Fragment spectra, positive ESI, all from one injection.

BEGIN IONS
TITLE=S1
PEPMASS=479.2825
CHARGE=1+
479.283 100 C27H43O5S+ precursor
381.316 26 C27H41O+ (H2O4S lost)
351.163 24 C19H27O4S+
283.242 15 C21H31+
255.211 29 C19H27+
253.195 28 C19H25+
199.148 10 C15H19+
173.133 10 C13H17+
159.117 31 C12H15+
157.101 26 C12H13+
149.133 10 C11H17+
147.117 20 C11H15+
145.101 28 C11H13+
135.117 12 C10H15+
133.101 47
127.112 29 C8H15O+
126.022 24
121.101 21 C9H13+
119.086 12 C9H11+
113.096 12 C7H13O+
109.101 43 C8H13+
107.086 18 C8H11+
105.070 11 C8H9+
99.081 71 C6H11O+
95.086 23 C7H11+
93.070 12 C7H9+
81.070 84 C6H9+
69.070 19 C5H9+
END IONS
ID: Best ion formula, uncertain: C27H43O5S+. RT 170 s.

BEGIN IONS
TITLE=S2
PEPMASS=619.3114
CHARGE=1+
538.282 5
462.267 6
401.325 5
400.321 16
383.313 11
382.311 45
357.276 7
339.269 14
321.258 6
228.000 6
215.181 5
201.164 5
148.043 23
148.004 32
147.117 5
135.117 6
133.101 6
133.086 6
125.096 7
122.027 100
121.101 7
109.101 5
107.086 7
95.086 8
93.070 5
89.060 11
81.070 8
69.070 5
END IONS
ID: By mass alone: 147.117 C11H15+, 135.117 C10H15+, 121.101 C9H13+, 109.101 C8H13+, 107.086 C8H11+, 95.086 C7H11+, 93.070 C7H9+, 89.060 C4H9O2+, 81.070 C6H9+, 69.070 C5H9+. Formula: undetermined. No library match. RT 172 s.

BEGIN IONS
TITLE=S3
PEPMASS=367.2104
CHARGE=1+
367.210 100 C20H31O6+ precursor
349.201 11 C20H29O5+ (H2O lost)
183.102 12 C10H15O3+
165.091 13 C10H13O2+
157.123 14 C9H17O2+
149.096 12 C10H13O+
149.060 23 C9H9O2+
138.055 12
137.096 13 C9H13O+
135.081 11 C9H11O+
133.101 13
133.086 11
125.096 13 C8H13O+
123.081 15 C8H11O+
121.101 11 C9H13+
119.086 12 C9H11+
109.102 14 C8H13+
109.065 16 C7H9O+
107.086 19 C8H11+
105.070 11 C8H9+
99.044 57 C5H7O2+
97.065 12 C6H9O+
95.086 20 C7H11+
95.049 12 C6H7O+
93.070 19 C7H9+
81.070 16 C6H9+
71.050 15 C4H7O+
59.050 21 C3H7O+
END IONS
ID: Best ion formula, uncertain: C20H31O6+. This scan alone may not settle the call. RT 165 s.

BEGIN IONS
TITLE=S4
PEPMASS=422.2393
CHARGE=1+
388.205 20
387.202 82 C19H31O8+ (H2O + NH3 lost)
369.192 12 C19H29O7+ (2 H2O + NH3 lost)
245.138 50 C12H21O5+
231.123 50 C11H19O5+
228.131 10
227.128 81 C12H19O4+
217.107 48 C10H17O5+
214.116 13
213.112 100 C11H17O4+
199.097 22 C10H15O4+
189.112 30 C9H17O4+
175.097 43 C8H15O4+
161.082 11 C7H13O4+
157.086 21 C8H13O3+
143.070 39 C7H11O3+
125.096 32 C8H13O+
125.060 11 C7H9O2+
111.081 27 C7H11O+
107.086 9 C8H11+
97.101 18 C7H13+
97.065 9 C6H9O+
95.086 8 C7H11+
93.070 8 C7H9+
83.086 42 C6H11+
81.070 8 C6H9+
69.070 16 C5H9+
55.055 9 C4H7+
END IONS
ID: Best ion formula, uncertain: C19H36NO9+. RT 167 s.

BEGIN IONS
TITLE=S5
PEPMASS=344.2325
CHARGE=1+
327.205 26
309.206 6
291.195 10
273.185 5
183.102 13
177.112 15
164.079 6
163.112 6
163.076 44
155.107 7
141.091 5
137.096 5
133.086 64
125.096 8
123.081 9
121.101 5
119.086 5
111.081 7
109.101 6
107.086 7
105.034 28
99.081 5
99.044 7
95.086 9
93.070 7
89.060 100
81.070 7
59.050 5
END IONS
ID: Precursor loses NH3 to 327.205. By mass alone: 121.101 C9H13+, 119.086 C9H11+, 109.101 C8H13+, 107.086 C8H11+, 95.086 C7H11+, 93.070 C7H9+, 89.060 C4H9O2+, 81.070 C6H9+, 59.050 C3H7O+. Formula: undetermined. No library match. RT 169 s.

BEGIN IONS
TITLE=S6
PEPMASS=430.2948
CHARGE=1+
430.295 70 C26H40NO4+ precursor
412.286 19 C26H38NO3+ (H2O lost)
372.127 45
356.267 20
355.263 56 C24H35O2+ (C2H5NO2 lost)
337.253 63 C24H33O+ (C2H7NO3 lost)
319.242 29 C24H31+
309.257 71 C23H33+
215.180 28 C16H23+
161.133 24 C12H17+
159.117 40 C12H15+
147.117 33 C11H15+
145.101 29 C11H13+
143.107 21 C8H15O2+
133.101 29
131.086 20 C10H11+
125.096 33 C8H13O+
121.101 27 C9H13+
119.086 27 C9H11+
109.101 26 C8H13+
107.086 43 C8H11+
105.070 21 C8H9+
99.044 27 C5H7O2+
95.086 42 C7H11+
93.070 27 C7H9+
85.065 21 C5H9O+
81.070 31 C6H9+
76.040 100 C2H6NO2+
END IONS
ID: Best ion formula, uncertain: C26H40NO4+. Another ion of the same compound would help confirm this. RT 168 s.

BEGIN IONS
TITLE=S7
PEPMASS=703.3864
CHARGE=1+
205.090 7
204.087 100 C8H14NO5+
186.076 12 C8H12NO4+
168.066 12 C8H10NO3+
144.066 6 C6H10NO3+
138.055 29 C7H8NO2+
126.055 81 C6H8NO2+
84.045 20 C4H6NO+
END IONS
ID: Tentatively CC(=O)NC1C(OC2CCC3(C)C(C2)CC(O)C2C3CCC3(C)C(C(C)CCC(=O)NCCS(=O)(=O)O)CCC23)OC(CO)C(O)C1O or a related isomer (C34H58N2O11S, [M+H]+). Likely class: Steroids and steroid derivatives. RT 166 s.
Ranked candidates for C34H58N2O11S [M+H]+: CC(=O)NC1C(OC2CCC3(C)C(C2)CC(O)C2C3CCC3(C)C(C(C)CCC(=O)NCCS(=O)(=O)O)CCC23)OC(CO)C(O)C1O, p=36%; CC(=O)NC1C(OC2CCC3(C)C(CCC4C3CC(O)C3(C)C(C(C)CCC(=O)NCCS(=O)(=O)O)CCC43)C2)OC(CO)C(O)C1O, p=10%; CC(=O)NC1C(OC2CC3CC(O)CCC3(C)C3CCC4(C)C(C(C)CCC(=O)NCCS(=O)(=O)O)CCC4C23)OC(CO)C(O)C1O (in silico), p=5%; none of these, p=49%

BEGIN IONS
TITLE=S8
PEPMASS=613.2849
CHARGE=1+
498.290 8 C23H48NO6S2+
481.282 15
480.278 50 C22H42NO10+
463.272 15
462.268 47
450.269 7
355.264 7 C24H35O2+
338.256 8
337.253 27
319.242 14
213.164 7 C16H21+
208.064 17 C7H14NO4S+
199.148 6 C15H19+
185.133 5 C14H17+
173.133 7 C13H17+
161.133 8 C12H17+
159.117 14 C12H15+
147.117 9 C11H15+
145.101 6 C11H13+
133.101 6
126.022 100 C2H8NO3S+
121.101 7 C9H13+
119.086 5 C9H11+
107.086 7 C8H11+
95.086 6 C7H11+
93.070 6 C7H9+
89.060 6 C4H9O2+
81.070 7 C6H9+
END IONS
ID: Tentatively 3-Sulfocholyltaurine, CC(CCC(=O)NCCS(=O)(=O)O)C1CCC2C3C(O)CC4CC(OS(=O)(=O)O)CCC4(C)C3CC(O)C12C or a related isomer (C26H45NO10S2, [M+NH4]+). Likely class: Steroids and steroid derivatives. RT 171 s.
Ranked candidates for C26H45NO10S2 [M+NH4]+: 3-Sulfocholyltaurine, CC(CCC(=O)NCCS(=O)(=O)O)C1CCC2C3C(O)CC4CC(OS(=O)(=O)O)CCC4(C)C3CC(O)C12C, p=22%; CC(CCC(=O)NCCS(=O)(=O)O)C1CCC2C3C(OS(=O)(=O)O)CC4CC(O)CCC4(C)C3CC(O)C12C, p=16%; none of these, p=62%

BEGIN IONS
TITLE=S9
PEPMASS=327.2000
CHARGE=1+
327.205 5 C14H31O8+ precursor
293.175 7
291.196 10
283.175 7 C12H27O7+ (C2H4O lost)
273.185 5
207.102 6
193.122 4 C12H17O2+
177.112 11 C8H17O4+
163.112 6 C11H15O+
155.107 6 C9H15O2+
153.091 6 C9H13O2+
149.060 39 C9H9O2+
145.050 9 C6H9O4+
133.086 52
127.075 4 C7H11O2+
125.096 7 C8H13O+
123.080 6 C8H11O+
121.101 5 C9H13+
119.086 5 C9H11+
109.101 6 C8H13+
107.086 7 C8H11+
99.044 6 C5H7O2+
97.065 4 C6H9O+
95.086 9 C7H11+
93.070 7 C7H9+
89.060 100 C4H9O2+
83.049 4 C5H7O+
81.070 7 C6H9+
END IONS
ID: [M+H]+ of C14H30O8; best candidate, uncertain: heptaethylene glycol, OCCOCCOCCOCCOCCOCCOCCO. RT 169 s.
Ranked candidates for C14H30O8 [M+H]+: heptaethylene glycol, OCCOCCOCCOCCOCCOCCOCCO, p=56%; none of these, p=44%

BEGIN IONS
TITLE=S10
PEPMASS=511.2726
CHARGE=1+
413.306 24 C27H41O3+ (H2O4S lost)
396.298 28
395.295 92
351.163 63 C19H27O4S+
255.211 73 C19H27+
253.195 92 C19H25+
239.180 36 C18H23+
211.149 41 C16H19+
199.148 28 C15H19+
197.133 34 C15H17+
185.133 24 C14H17+
183.117 25 C14H15+
159.117 71 C12H15+
157.101 94 C12H13+
147.117 43 C11H15+
145.101 70 C11H13+
133.101 100
131.086 46 C10H11+
129.091 33 C7H13O2+
121.101 58 C9H13+
119.086 25 C9H11+
109.101 41 C8H13+
107.086 44 C8H11+
105.070 28 C8H9+
95.086 61 C7H11+
93.070 43 C7H9+
81.070 55 C6H9+
69.070 24 C5H9+
END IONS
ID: C27H43O7S+; most likely C27H42O7S as [M+H]+. No structure assigned. Likely class: Steroids and steroid derivatives. RT 171 s.

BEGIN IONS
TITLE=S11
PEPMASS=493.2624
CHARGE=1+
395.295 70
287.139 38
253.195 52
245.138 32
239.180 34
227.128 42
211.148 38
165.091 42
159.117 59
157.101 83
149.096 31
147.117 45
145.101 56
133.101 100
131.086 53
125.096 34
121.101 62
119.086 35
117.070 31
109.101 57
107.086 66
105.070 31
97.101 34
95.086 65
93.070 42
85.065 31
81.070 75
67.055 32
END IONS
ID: By mass alone: 159.117 C12H15+, 157.101 C12H13+, 147.117 C11H15+, 145.101 C11H13+, 131.086 C10H11+, 121.101 C9H13+, 119.086 C9H11+, 117.070 C9H9+, 109.101 C8H13+, 107.086 C8H11+, 105.070 C8H9+, 97.101 C7H13+, 95.086 C7H11+, 93.070 C7H9+, 81.070 C6H9+, 67.055 C5H7+. Formula candidates: C27H41O6S+ (96% of fragment height); C23H41O11+ (90% of fragment height). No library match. RT 171 s.

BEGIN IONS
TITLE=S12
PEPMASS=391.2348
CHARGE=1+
374.227 20
373.223 73 C19H33O7+ (H2O lost)
355.212 23 C19H31O6+ (2 H2O lost)
245.138 53 C12H21O5+
231.123 29 C11H19O5+
227.128 31 C12H19O4+
217.144 23 C11H21O4+
213.112 24 C11H17O4+
203.128 21 C10H19O4+
189.112 40 C9H17O4+
175.097 48 C8H15O4+
171.102 13 C9H15O3+
167.034 12 C8H7O4+
157.086 20 C8H13O3+
149.024 100 C8H5O3+
129.091 25 C7H13O2+
125.096 67 C8H13O+
111.081 46 C7H11O+
107.086 22 C8H11+
97.101 52 C7H13+
93.070 13 C7H9+
83.086 90 C6H11+
81.070 12 C6H9+
71.086 17 C5H11+
69.070 15 C5H9+
67.055 12 C5H7+
57.070 12 C4H9+
55.055 26 C4H7+
END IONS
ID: Best ion formula, uncertain: C19H35O8+. RT 169 s.

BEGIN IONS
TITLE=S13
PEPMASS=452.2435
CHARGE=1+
452.242 21
434.236 15 C24H36NO4S+ (H2O lost)
416.226 14 C24H34NO3S+ (2 H2O lost)
355.263 27 C24H35O2+ (H3NO3S lost)
327.178 17 C21H27OS+
296.209 25
295.205 100 C21H27O+
277.195 20 C21H25+
251.179 28 C19H23+
211.149 11 C16H19+
159.117 24 C12H15+
157.101 15 C12H13+
147.117 13 C11H15+
145.101 14 C11H13+
133.101 19
131.086 12 C10H11+
125.096 16 C8H13O+
122.027 58 C3H8NO2S+
121.101 17 C9H13+
119.086 11 C9H11+
109.101 16 C8H13+
107.086 21 C8H11+
105.070 13 C8H9+
99.044 13 C5H7O2+
95.086 21 C7H11+
93.070 12 C7H9+
85.065 18 C5H9O+
81.070 18 C6H9+
END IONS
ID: Best ion formula, uncertain: C24H38NO5S+. This scan alone may not settle the call. RT 170 s.

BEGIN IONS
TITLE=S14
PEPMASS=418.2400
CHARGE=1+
401.217 9 C24H33O3S+ (NH3 lost)
383.206 19 C24H31O2S+ (H2O + NH3 lost)
369.192 20
281.138 35
237.112 56
227.128 9
209.117 13 C12H17O3+
193.086 24 C11H13O3+
191.071 9 C11H11O3+
181.050 11
175.075 27 C11H11O2+
167.070 20 C9H11O3+
163.076 62 C10H11O2+
149.060 38 C9H9O2+
133.086 14
131.049 52 C9H7O+
125.096 13 C8H13O+
123.080 8 C8H11O+
109.101 9 C8H13+
107.086 10 C8H11+
101.060 11 C5H9O2+
99.044 100 C5H7O2+
95.086 11 C7H11+
89.060 24
84.081 15 C5H10N+
83.049 11 C5H7O+
81.070 18 C6H9+
71.050 26 C4H7O+
END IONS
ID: Best ion formula, uncertain: C24H36NO3S+. Another ion of the same compound would help confirm this. RT 169 s.

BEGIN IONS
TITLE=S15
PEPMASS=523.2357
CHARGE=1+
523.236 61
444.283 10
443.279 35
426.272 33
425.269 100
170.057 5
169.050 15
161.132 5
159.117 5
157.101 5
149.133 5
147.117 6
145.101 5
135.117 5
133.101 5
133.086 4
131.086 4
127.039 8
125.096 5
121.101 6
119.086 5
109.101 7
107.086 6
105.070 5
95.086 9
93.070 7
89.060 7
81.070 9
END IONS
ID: Precursor loses SO3 to 443.279. By mass alone: 159.117 C12H15+, 157.101 C12H13+, 147.117 C11H15+, 121.101 C9H13+, 109.101 C8H13+, 107.086 C8H11+, 95.086 C7H11+, 93.070 C7H9+, 89.060 C4H9O2+, 81.070 C6H9+. Formula: undetermined. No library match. RT 171 s.

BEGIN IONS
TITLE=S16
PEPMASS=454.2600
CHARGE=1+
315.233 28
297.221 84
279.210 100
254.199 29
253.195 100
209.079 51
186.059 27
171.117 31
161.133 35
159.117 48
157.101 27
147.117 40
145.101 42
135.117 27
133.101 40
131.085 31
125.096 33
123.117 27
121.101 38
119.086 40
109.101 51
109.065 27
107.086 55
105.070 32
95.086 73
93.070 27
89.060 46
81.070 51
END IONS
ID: By mass alone: 171.117 C13H15+, 161.133 C12H17+, 159.117 C12H15+, 157.101 C12H13+, 147.117 C11H15+, 145.101 C11H13+, 135.117 C10H15+, 131.085 C10H11+, 123.117 C9H15+, 121.101 C9H13+, 119.086 C9H11+, 109.101 C8H13+, 107.086 C8H11+, 105.070 C8H9+, 95.086 C7H11+, 93.070 C7H9+, 89.060 C4H9O2+, 81.070 C6H9+. Formula candidates: C24H40NO5S+ (95% of fragment height). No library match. RT 174 s.

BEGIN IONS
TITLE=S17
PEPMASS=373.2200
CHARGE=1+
373.224 34 C19H33O7+ precursor
355.264 22
245.137 24 C12H21O5+
189.112 29 C9H17O4+
175.097 30 C8H15O4+
159.117 14 C12H15+
157.086 16 C8H13O3+
153.091 16 C9H13O2+
143.107 15 C8H15O2+
139.076 13 C8H11O2+
133.101 15
129.091 18 C7H13O2+
125.096 71 C8H13O+
121.101 12 C9H13+
111.081 44 C7H11O+
109.101 13 C8H13+
107.086 32 C8H11+
99.044 22 C5H7O2+
97.101 52 C7H13+
95.086 18 C7H11+
93.070 27 C7H9+
89.060 22 C4H9O2+
83.086 100 C6H11+
81.070 25 C6H9+
79.055 16 C6H7+
69.070 20 C5H9+
67.055 14 C5H7+
55.055 39 C4H7+
END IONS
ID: Best ion formula, uncertain: C19H33O7+. RT 170 s.

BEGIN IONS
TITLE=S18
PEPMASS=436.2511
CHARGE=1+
436.251 9 C20H38NO9+ precursor
402.221 11
401.217 50 C20H33O8+ (H2O + NH3 lost)
383.207 19 C20H31O7+ (2 H2O + NH3 lost)
315.231 18
297.221 19
279.210 10
246.142 13
245.138 100 C12H21O5+
232.126 10
231.123 78 C11H19O5+
228.132 8
227.128 73 C12H19O4+
213.112 61 C11H17O4+
191.070 11 C11H11O3+
189.112 63 C9H17O4+
175.097 46 C8H15O4+
171.102 12 C9H15O3+
157.086 22 C8H13O3+
125.096 52 C8H13O+
122.027 20
111.081 25 C7H11O+
107.086 14 C8H11+
97.101 29 C7H13+
95.086 9 C7H11+
83.086 43 C6H11+
81.070 8 C6H9+
55.055 11 C4H7+
END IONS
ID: Best ion formula, uncertain: C20H38NO9+. RT 173 s.

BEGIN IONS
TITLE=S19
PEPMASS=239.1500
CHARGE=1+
239.147 7 C10H23O6+ precursor
195.123 6 C8H19O5+ (C2H4O lost)
177.112 4 C8H17O4+ (C2H6O2 lost)
163.076 14
133.086 39
105.034 15 C7H5O+
90.063 5
89.060 100 C4H9O2+
73.029 4 C3H5O2+
59.050 8 C3H7O+
END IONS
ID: Likely pentaethylene glycol, OCCOCCOCCOCCOCCO or a close isomer (C10H22O6, [M+H]+). Likely class: Organooxygen compounds. RT 170 s.
Ranked candidates for C10H22O6 [M+H]+: pentaethylene glycol, OCCOCCOCCOCCOCCO, p=45%; none of these, p=55%

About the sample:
Species: Homo sapiens
MS platform: Q Exactive
This injection: material: feces; method: C18 reverse phase, positive ESI, Q Exactive; extract: ethanol-water (9:1); time: day 4
MassIVE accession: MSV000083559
